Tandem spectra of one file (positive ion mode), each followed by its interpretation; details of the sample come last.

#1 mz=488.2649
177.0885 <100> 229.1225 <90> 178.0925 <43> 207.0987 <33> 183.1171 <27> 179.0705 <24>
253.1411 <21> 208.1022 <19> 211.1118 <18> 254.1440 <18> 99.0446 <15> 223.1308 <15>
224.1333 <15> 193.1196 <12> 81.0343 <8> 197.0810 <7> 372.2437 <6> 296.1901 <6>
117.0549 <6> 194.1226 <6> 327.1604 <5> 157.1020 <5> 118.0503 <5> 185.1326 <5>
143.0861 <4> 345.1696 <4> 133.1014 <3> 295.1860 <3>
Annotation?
Small ions: 157.1020 C12H13+, 117.0549 C5H9O3+, 99.0446 C5H7O2+. RT 461 s.

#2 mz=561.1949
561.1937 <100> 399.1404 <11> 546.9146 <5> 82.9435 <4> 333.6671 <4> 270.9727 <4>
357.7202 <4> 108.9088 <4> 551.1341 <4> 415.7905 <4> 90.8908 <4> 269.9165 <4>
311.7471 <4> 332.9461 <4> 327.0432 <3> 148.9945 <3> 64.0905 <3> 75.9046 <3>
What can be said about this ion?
Best ion formula, uncertain: C26H34NaO12+. RT 127 s.

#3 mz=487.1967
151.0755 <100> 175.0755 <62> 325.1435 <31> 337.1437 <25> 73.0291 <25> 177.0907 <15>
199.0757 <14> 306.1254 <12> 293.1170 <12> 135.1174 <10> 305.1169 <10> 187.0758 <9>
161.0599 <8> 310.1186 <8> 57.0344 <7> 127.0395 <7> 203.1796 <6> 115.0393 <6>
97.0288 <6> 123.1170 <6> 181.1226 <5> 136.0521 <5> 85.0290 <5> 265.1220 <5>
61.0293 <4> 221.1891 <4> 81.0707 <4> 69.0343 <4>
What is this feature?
Best ion formula, uncertain: C26H31O9+. RT 325 s.
Fragment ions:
337.1437 C21H21O4+
325.1435 C20H21O4+
306.1254 C20H18O3+•
203.1796 C15H23+
199.0757 C13H11O2+
187.0758 C12H11O2+
181.1226 C11H17O2+
177.0907 C11H13O2+
175.0755 C11H11O2+
161.0599 C10H9O2+
151.0755 C9H11O2+
135.1174 C10H15+
127.0395 C6H7O3+
123.1170 C9H15+
115.0393 C5H7O3+
97.0288 C5H5O2+
85.0290 C4H5O2+
81.0707 C6H9+
73.0291 C3H5O2+
69.0343 C4H5O+
61.0293 C2H5O2+
57.0344 C3H5O+

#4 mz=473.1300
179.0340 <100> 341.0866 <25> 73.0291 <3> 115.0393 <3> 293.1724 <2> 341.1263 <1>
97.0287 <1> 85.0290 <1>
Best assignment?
Tentatively O=c1ccc2cc(OC3OC(COC4OCC(O)(CO)C4O)C(O)C(O)C3O)c(O)cc2o1 or a related isomer (C20H24O13, [M+H]+). Class: Coumarins and derivatives. RT 200 s.
Fragment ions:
341.0866 C15H17O9+
179.0340 C9H7O4+
Chance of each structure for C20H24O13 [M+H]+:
9% O=c1ccc2cc(OC3OC(COC4OCC(O)(CO)C4O)C(O)C(O)C3O)c(O)cc2o1
5% O=c1ccc2cc(O)c(OC3OC(COC4OCC(O)(CO)C4O)C(O)C(O)C3O)cc2o1
86% none of these

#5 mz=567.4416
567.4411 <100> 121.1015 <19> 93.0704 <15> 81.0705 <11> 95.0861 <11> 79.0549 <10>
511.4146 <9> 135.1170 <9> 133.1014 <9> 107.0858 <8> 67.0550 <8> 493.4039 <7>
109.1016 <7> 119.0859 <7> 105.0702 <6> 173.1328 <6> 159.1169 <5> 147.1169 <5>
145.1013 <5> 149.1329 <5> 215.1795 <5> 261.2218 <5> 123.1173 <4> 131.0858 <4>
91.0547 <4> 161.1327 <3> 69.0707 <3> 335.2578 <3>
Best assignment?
Best ion formula, uncertain: C37H59O4+. RT 500 s.
Fragment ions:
567.4411 C37H59O4+ precursor
511.4146 C34H55O3+ (C3H4O lost)
493.4039 C34H53O2+ (C3H6O2 lost)
261.2218 C18H29O+
215.1795 C16H23+
173.1328 C13H17+
161.1327 C12H17+
159.1169 C12H15+
149.1329 C11H17+
147.1169 C11H15+
145.1013 C11H13+
135.1170 C10H15+
133.1014 C10H13+
131.0858 C10H11+
123.1173 C9H15+
121.1015 C9H13+
119.0859 C9H11+
109.1016 C8H13+
107.0858 C8H11+
105.0702 C8H9+
95.0861 C7H11+
93.0704 C7H9+
91.0547 C7H7+
81.0705 C6H9+
79.0549 C6H7+
69.0707 C5H9+
67.0550 C5H7+

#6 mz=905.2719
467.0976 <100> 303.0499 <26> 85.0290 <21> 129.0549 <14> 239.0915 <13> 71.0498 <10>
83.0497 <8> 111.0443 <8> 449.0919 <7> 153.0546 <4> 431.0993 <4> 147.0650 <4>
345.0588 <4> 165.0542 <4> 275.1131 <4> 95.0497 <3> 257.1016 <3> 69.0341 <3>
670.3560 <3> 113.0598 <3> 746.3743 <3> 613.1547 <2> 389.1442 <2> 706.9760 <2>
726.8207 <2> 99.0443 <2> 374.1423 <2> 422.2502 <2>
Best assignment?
Best ion formula, uncertain: C42H49O22+. RT 267 s.
Fragment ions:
467.0976 C24H19O10+
431.0993 C21H19O10+
303.0499 C15H11O7+
239.0915 C12H15O5+
165.0542 C9H9O3+
153.0546 C8H9O3+
147.0650 C6H11O4+
129.0549 C6H9O3+
111.0443 C6H7O2+
85.0290 C4H5O2+
83.0497 C5H7O+
71.0498 C4H7O+

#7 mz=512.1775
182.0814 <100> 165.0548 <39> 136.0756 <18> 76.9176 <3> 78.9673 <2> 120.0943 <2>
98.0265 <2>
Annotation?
Best ion formula, uncertain: C23H30NO12+. RT 137 s.
Fragment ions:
182.0814 C9H12NO3+
165.0548 C9H9O3+
136.0756 C8H10NO+
Chance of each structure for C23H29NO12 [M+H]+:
11% COc1cc(OC)cc(C(=O)NC2C(OC(C)=O)C(COC(C)=O)OC(OC(C)=O)C2OC(C)=O)c1
89% none of these

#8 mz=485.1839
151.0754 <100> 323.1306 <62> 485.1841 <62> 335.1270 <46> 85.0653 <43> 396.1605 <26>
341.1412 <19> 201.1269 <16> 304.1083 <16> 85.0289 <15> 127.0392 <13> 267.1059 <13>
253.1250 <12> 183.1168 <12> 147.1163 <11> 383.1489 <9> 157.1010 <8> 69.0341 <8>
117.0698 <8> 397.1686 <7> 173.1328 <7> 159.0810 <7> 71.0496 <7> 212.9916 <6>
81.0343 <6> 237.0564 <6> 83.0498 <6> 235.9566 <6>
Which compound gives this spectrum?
Precursor loses C6H10O5 to 323.1306. Small ions: 173.1328 C13H17+, 127.0392 C6H7O3+, 117.0698 C9H9+, 85.0653 C5H9O+, 85.0289 C4H5O2+, 83.0498 C5H7O+, 71.0496 C4H7O+, 69.0341 C4H5O+. RT 348 s.

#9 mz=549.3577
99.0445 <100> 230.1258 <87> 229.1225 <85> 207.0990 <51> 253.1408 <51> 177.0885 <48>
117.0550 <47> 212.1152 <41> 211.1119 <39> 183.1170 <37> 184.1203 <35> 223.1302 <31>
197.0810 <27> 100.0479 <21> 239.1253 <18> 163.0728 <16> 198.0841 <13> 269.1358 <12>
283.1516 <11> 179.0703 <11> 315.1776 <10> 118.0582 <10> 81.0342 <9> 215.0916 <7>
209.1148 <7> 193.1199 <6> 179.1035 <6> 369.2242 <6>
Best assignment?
Small ions: 117.0550 C5H9O3+, 99.0445 C5H7O2+, 81.0342 C5H5O+. RT 451 s.

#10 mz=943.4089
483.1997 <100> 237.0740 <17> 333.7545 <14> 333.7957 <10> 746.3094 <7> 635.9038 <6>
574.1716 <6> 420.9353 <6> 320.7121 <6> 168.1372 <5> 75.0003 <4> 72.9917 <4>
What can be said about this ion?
Best ion formula, uncertain: C50H64NaO16+. RT 379 s.
Fragment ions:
483.1997 C25H32NaO8+
237.0740 C10H14NaO5+
72.9917 C2HO3+

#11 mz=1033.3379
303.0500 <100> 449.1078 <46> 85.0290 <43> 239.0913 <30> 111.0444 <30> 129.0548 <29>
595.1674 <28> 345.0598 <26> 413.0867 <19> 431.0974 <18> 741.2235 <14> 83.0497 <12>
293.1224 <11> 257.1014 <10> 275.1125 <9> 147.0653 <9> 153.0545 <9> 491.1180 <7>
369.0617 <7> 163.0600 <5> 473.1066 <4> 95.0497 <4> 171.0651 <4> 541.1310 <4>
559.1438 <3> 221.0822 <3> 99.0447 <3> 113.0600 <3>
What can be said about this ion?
Best ion formula, uncertain: C45H61O27+. RT 281 s.
Fragment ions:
741.2235 C33H41O19+
595.1674 C27H31O15+
449.1078 C21H21O11+
431.0974 C21H19O10+
413.0867 C21H17O9+
369.0617 C19H13O8+
303.0500 C15H11O7+
275.1125 C12H19O7+
239.0913 C12H15O5+
163.0600 C6H11O5+
153.0545 C8H9O3+
147.0653 C6H11O4+
129.0548 C6H9O3+
111.0444 C6H7O2+
95.0497 C6H7O+
85.0290 C4H5O2+
83.0497 C5H7O+

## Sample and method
Source: Liatris spicata
Acquired on: Orbitrap Fusion
Material: leaf
Setting: botanical garden, adult live plants
Data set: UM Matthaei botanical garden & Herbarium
